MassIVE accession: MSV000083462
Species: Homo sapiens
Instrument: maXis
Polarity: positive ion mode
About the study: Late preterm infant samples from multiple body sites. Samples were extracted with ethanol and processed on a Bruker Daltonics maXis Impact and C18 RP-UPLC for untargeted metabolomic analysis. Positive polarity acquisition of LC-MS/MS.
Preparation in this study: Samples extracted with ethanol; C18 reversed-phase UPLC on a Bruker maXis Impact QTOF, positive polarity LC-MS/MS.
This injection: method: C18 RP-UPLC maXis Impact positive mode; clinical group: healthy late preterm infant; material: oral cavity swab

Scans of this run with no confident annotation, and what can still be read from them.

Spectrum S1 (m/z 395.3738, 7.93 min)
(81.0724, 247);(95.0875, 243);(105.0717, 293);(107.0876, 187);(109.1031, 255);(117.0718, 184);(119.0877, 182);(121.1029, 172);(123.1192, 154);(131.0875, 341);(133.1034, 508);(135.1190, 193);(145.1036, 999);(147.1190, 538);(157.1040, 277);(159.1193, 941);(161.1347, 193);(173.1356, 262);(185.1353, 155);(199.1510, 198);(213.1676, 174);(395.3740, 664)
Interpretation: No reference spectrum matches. Formula: undetermined. Small ions: 135.1190 C10H15+, 121.1029 C9H13+, 109.1031 C8H13+, 107.0876 C8H11+, 95.0875 C7H11+.

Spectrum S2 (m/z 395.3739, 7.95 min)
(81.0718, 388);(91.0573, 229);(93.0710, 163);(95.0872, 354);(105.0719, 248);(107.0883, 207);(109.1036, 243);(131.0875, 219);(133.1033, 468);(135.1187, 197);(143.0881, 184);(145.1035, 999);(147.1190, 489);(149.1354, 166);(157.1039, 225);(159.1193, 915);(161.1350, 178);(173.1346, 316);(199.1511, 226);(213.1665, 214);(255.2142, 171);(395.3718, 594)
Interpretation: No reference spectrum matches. Formula: undetermined. Small ions: 135.1187 C10H15+, 95.0872 C7H11+, 93.0710 C7H9+, 81.0718 C6H9+.

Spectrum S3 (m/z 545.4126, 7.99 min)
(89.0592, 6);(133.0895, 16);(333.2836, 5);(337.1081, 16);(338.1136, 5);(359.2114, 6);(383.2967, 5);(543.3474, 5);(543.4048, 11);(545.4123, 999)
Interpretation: Tentative composition C32H58NaO5+. Another ion of the same compound would help confirm this.

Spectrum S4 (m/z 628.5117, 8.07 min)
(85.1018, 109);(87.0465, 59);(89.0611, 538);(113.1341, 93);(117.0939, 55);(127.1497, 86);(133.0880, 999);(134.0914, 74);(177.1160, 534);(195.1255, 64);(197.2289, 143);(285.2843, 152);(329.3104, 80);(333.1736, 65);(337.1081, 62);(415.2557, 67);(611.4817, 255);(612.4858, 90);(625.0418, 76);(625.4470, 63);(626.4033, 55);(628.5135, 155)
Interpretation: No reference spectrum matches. Formula: undetermined. Losses from the precursor: NH3 to 611.4817. Small ions: 127.1497 C9H19+, 113.1341 C8H17+, 89.0611 C4H9O2+, 85.1018 C6H13+.

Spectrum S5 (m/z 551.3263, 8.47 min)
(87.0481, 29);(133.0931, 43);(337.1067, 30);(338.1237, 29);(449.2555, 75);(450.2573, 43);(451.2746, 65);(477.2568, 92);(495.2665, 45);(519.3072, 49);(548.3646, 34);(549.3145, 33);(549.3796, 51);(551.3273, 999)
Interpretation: Likely formula C33H43FN2O4 ([M+H]+, ion C33H44FN2O4+). A better scan would help confirm this.
Peak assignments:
  551.3273 precursor
  519.3072 C32H40FN2O3+ (CH4O lost)
  495.2665 C29H36FN2O4+ (C4H8 lost)
  477.2568 C29H34FN2O3+ (C4H10O lost)
  450.2573 C32H33FN+
  449.2555 C31H33N2O+
Candidates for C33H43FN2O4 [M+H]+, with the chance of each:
  Cc1nc2c(cc(C3CCC(C)(C)CC3)n2C)c(-c2cc(F)c3c(c2C)CCCO3)c1C(OC(C)(C)C)C(=O)O, p=0.27
  not listed, p=0.73

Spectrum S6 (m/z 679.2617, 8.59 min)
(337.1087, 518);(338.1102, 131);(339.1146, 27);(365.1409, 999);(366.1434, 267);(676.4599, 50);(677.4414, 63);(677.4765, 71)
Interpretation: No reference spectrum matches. Formula candidates: C33H43O15+, score 0.34.

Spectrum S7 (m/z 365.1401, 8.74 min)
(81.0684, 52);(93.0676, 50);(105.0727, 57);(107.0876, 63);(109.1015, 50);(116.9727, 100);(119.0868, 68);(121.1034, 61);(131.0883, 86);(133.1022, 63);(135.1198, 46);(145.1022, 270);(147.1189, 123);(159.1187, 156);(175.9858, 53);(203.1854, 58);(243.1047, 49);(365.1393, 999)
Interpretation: Tentative composition C22H21O5+.
Peak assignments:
  365.1393 precursor
  243.1047 C15H15O3+
  159.1187 C12H15+
  147.1189 C11H15+
  145.1022 C11H13+
  133.1022 C10H13+
  121.1034 C9H13+
  119.0868 C9H11+
  109.1015 C8H13+
  107.0876 C8H11+
  81.0684 C6H9+

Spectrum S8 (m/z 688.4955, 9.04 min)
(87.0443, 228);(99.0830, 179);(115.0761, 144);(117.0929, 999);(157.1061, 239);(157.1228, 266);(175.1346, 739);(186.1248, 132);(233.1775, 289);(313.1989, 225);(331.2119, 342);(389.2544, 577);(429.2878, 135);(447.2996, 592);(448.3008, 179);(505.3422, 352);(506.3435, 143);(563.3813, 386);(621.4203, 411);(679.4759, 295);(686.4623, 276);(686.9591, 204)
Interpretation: Tentative composition C37H70NO10+. Another ion of the same compound would help confirm this.
Peak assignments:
  563.3813 C29H55O10+
  505.3422 C26H49O9+
  447.2996 C23H43O8+
  429.2878 C23H41O7+
  389.2544 C20H37O7+
  331.2119 C17H31O6+
  175.1346 C9H19O3+
  157.1228 C9H17O2+
  117.0929 C6H13O2+
  115.0761 C6H11O2+
  87.0443 C4H7O2+

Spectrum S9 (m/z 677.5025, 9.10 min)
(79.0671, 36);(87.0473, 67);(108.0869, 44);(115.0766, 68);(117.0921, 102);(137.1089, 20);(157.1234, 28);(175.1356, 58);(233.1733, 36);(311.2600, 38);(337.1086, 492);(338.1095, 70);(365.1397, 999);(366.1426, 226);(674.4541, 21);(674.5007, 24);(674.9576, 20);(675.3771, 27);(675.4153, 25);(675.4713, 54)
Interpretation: Tentative composition C37H70N2NaO7+. A better scan would help confirm this.

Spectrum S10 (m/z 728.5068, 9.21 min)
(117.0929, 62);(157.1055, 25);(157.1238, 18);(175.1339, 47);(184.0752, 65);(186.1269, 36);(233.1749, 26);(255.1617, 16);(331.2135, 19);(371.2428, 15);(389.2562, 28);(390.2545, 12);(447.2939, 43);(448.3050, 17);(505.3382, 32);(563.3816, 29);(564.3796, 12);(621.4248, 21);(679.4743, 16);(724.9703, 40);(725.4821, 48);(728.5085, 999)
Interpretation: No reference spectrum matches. Formula candidates: C43H70NO8+, score 0.13. Small ions: 117.0929 C6H13O2+.

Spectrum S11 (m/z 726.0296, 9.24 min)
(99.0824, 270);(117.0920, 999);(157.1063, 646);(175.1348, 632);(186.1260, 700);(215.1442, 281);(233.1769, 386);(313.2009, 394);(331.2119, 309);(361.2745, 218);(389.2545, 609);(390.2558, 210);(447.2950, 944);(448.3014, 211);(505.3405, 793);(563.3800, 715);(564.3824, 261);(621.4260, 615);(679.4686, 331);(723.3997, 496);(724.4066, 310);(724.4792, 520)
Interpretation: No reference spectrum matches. Formula: undetermined. Small ions: 99.0824 C6H11O+.

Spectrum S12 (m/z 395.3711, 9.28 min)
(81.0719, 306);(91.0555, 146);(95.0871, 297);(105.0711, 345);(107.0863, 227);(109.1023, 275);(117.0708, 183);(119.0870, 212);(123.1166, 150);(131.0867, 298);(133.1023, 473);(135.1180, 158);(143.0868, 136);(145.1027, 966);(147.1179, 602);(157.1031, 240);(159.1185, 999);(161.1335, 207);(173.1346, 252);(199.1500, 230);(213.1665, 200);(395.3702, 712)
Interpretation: Tentative composition C29H47+. Class: Steroids and steroid derivatives.
Peak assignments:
  395.3702 precursor
  213.1665 C16H21+
  199.1500 C15H19+
  173.1346 C13H17+
  161.1335 C12H17+
  159.1185 C12H15+
  157.1031 C12H13+
  147.1179 C11H15+
  145.1027 C11H13+
  143.0868 C11H11+
  135.1180 C10H15+
  133.1023 C10H13+
  131.0867 C10H11+
  123.1166 C9H15+
  119.0870 C9H11+
  117.0708 C9H9+
  109.1023 C8H13+
  107.0863 C8H11+
  105.0711 C8H9+
  95.0871 C7H11+
  91.0555 C7H7+
  81.0719 C6H9+
Candidates, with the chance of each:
  Ikshusterol, CCC(CCC(C)C1CCC2C3C(O)C=C4CC(O)CCC4(C)C3CCC12C)C(C)C as [M+H-2H2O]+, p=0.19
  Stigmast-4-ene-3,6-diol, CCC(CCC(C)C1CCC2C3CC(O)C4=CC(O)CCC4(C)C3CCC12C)C(C)C as [M+H-2H2O]+, p=0.04
  CCC(CCC(C)C1CCC2C3C=CC4=CC=CCC4(C)C3CCC12C)C(C)C as [M+H]+, p=0.04
  not listed, p=0.73

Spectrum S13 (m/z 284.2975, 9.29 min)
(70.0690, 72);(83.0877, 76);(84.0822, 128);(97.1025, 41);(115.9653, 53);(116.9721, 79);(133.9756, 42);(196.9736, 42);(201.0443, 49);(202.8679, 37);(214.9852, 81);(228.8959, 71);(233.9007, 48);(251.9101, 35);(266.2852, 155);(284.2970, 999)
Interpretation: Tentative composition C18H38NO+.

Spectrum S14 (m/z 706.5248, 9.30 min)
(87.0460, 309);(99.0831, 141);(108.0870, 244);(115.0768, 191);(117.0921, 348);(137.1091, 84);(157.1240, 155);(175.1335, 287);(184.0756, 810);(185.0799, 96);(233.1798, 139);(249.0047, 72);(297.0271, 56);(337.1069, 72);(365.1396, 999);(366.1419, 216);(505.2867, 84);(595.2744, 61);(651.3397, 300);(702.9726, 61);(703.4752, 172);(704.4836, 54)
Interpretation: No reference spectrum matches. Formula: undetermined. Small ions: 137.1091 C8H13N2+, 87.0460 C4H7O2+.

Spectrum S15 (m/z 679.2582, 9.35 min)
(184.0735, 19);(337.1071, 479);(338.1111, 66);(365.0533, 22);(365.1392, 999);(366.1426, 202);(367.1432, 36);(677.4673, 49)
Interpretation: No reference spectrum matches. Formula candidates: C33H43O15+, score 0.30; C31H44NaO15+, score 0.10.

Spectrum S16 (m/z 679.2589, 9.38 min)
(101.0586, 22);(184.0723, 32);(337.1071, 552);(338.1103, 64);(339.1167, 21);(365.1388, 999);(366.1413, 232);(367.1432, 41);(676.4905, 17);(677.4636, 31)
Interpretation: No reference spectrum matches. Formula candidates: C33H43O15+, score 0.39; C31H44NaO15+, score 0.10.

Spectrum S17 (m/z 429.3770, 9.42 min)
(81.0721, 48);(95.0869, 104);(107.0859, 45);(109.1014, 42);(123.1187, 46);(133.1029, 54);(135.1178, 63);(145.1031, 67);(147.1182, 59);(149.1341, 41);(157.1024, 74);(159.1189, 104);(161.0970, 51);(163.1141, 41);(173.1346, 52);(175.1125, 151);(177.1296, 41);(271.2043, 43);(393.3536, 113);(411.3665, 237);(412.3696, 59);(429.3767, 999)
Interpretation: Tentatively CCC(CCC(C)C1CCC2C3C(=O)C=C4CC(O)CCC4(C)C3CCC12C)C(C)C or a related isomer (C29H48O2, [M+H]+). Class: Steroids and steroid derivatives.
Peak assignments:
  429.3767 precursor
  411.3665 C29H47O+ (H2O lost)
  393.3536 C29H45+ (2 H2O lost)
  271.2043 C19H27O+
  177.1296 C12H17O+
  175.1125 C12H15O+
  173.1346 C13H17+
  161.0970 C11H13O+
  159.1189 C12H15+
  157.1024 C12H13+
  149.1341 C11H17+
  147.1182 C11H15+
  145.1031 C11H13+
  135.1178 C10H15+
  133.1029 C10H13+
  123.1187 C9H15+
  109.1014 C8H13+
  107.0859 C8H11+
  95.0869 C7H11+
Candidates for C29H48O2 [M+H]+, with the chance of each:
  CCC(CCC(C)C1CCC2C3C(=O)C=C4CC(O)CCC4(C)C3CCC12C)C(C)C, p=0.24
  6alpha-hydroxystigmast-4-en-3-one, CCC(CCC(C)C1CCC2C3CC(O)C4=CC(=O)CCC4(C)C3CCC12C)C(C)C, p=0.10
  CCC(CCC(C)C1CCC2C3C(C=O)=C4CC(O)CCC4(C)C3CCC12C)C(C)C, p=0.05
  not listed, p=0.61

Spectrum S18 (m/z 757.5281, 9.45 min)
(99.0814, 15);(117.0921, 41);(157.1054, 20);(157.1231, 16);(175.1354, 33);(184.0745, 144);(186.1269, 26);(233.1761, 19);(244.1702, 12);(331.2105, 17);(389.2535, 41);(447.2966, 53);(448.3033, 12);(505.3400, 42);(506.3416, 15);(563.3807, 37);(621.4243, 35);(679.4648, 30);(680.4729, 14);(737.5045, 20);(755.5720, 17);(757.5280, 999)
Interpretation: Tentative composition C42H75N2NaO6P+. Another ion of the same compound would help confirm this.
Peak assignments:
  757.5280 precursor
  157.1231 C9H17O2+
  117.0921 C6H13O2+
  99.0814 C6H11O+

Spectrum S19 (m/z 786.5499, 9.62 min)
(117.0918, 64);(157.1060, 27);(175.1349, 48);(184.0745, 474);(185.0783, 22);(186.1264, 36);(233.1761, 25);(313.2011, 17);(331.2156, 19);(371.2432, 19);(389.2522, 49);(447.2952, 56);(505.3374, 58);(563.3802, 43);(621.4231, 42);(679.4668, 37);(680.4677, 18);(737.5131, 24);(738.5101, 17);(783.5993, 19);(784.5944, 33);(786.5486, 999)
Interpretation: Tentative composition C44H78NNaO7P+. Another ion of the same compound would help confirm this.
Peak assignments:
  786.5486 precursor
  233.1761 C12H25O4+
  175.1349 C9H19O3+
  117.0918 C6H13O2+

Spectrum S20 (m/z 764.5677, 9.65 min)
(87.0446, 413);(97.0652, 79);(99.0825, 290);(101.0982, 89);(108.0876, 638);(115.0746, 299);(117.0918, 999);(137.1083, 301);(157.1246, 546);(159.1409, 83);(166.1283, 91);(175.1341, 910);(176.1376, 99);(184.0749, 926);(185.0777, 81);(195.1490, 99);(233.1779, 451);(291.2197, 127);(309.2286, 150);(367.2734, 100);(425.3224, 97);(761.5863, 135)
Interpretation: A weak lead: PC O-36:6, C44H78NO7P, [M+H]+. A better scan would help confirm this.
Peak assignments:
  175.1341 C9H19O3+
  157.1246 C9H17O2+
  117.0918 C6H13O2+
  115.0746 C6H11O2+
  101.0982 C6H13O+
  99.0825 C6H11O+
  97.0652 C6H9O+
  87.0446 C4H7O2+

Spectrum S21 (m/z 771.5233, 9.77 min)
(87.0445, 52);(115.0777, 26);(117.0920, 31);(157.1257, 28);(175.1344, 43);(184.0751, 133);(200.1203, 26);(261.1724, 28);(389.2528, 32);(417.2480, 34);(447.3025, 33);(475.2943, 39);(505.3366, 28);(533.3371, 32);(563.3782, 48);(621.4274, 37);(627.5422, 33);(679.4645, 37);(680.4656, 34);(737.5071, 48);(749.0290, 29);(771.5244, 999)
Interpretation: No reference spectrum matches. Formula: undetermined. Losses from the precursor: C3H9NO2 to 680.4656. Small ions: 87.0445 C4H7O2+.

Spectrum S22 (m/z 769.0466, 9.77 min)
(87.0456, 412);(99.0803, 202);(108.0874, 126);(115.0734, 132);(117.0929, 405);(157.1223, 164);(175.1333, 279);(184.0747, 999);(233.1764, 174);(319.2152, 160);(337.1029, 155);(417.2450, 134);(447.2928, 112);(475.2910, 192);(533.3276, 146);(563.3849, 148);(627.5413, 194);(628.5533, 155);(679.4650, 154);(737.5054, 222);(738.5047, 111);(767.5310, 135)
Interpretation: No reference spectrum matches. Formula: undetermined. Small ions: 117.0929 C6H13O2+, 87.0456 C4H7O2+.
